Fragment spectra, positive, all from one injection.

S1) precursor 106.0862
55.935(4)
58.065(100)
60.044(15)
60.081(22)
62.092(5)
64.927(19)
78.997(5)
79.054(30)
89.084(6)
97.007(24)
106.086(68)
Formula candidates: C4H12NO2+ (score 0.42, explains 50%). Losses from the precursor: CH2O2 to 60.081, C2H6O to 60.044. By mass alone: 60.081 C3H10N+, 60.044 C2H6NO+, 58.065 C3H8N+.

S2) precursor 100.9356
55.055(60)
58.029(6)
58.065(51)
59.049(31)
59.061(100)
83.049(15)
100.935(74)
Unknown.

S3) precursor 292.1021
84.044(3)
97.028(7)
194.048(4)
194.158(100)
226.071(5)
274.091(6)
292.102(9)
Ion formula probably C11H18NO8+. Much of the strong signal is not assigned to this ion.
